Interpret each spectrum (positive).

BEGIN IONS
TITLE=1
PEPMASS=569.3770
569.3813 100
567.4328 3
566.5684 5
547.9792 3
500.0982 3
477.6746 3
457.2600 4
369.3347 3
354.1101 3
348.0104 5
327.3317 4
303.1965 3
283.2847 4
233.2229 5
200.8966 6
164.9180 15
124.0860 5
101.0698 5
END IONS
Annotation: Ion formula probably C33H54NaO6+. Another ion of the same compound would help confirm this. Retention 9.7 min.

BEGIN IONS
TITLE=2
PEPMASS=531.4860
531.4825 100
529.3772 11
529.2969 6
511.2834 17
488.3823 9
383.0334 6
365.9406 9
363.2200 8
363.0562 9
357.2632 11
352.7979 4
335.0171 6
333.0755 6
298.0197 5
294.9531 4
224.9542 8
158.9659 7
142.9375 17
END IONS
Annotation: Composition C32H64N2NaO2+; not identified further. Another ion of the same compound would help confirm this. Retention 9.7 min.

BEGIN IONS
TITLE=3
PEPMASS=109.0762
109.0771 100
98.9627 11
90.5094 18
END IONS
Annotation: Ion formula probably C6H9N2+. May be an in-source fragment. Retention 9.8 min.

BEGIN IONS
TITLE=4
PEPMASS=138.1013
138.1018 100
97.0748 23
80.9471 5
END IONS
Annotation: Composition C7H12N3+; not identified further. This scan alone may not settle the call. Confidence 0.95. Retention 9.9 min.
Peak assignments: 97.0748 C5H9N2+ loss of C2H3N; 138.1018 C7H12N3+ precursor

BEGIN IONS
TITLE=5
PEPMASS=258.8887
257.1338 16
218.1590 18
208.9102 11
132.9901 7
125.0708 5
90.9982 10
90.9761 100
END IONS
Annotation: Reads as salt cluster ion (CH5O4Cl2Na3K+). This scan alone may not settle the call. Confidence 0.94. Retention 9.9 min.

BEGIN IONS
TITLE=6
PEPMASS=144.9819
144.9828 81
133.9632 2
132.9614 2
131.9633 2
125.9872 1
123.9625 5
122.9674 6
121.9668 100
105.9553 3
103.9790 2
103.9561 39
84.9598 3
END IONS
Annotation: Likely inorganic or metal-containing ion. Confidence 0.80. Retention 10.0 min.

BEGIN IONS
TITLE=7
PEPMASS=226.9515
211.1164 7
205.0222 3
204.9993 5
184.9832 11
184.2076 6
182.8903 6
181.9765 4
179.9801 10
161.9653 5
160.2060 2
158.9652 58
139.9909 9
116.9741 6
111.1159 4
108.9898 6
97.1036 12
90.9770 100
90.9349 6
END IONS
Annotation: Reads as salt cluster ion (C3H3O6Na4+). This scan alone may not settle the call. Confidence 0.95. Retention 10.0 min.

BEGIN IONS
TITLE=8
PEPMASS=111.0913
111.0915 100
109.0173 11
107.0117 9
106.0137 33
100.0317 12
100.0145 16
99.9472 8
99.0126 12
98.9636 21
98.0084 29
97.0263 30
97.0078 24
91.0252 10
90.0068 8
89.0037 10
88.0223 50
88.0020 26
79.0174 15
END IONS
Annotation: Ion formula probably C6H11N2+. Some main peaks are unassigned, so the spectrum may be mixed. Retention 10.0 min.

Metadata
Sample origin: Homo sapiens
Instrument: maXis
Run details: clinical group: healthy; extract: ethanol-water 1:1; method: C18 reverse phase, ESI positive, maXis; material: facial skin swab
Dataset: Shiseido skin samples
Repository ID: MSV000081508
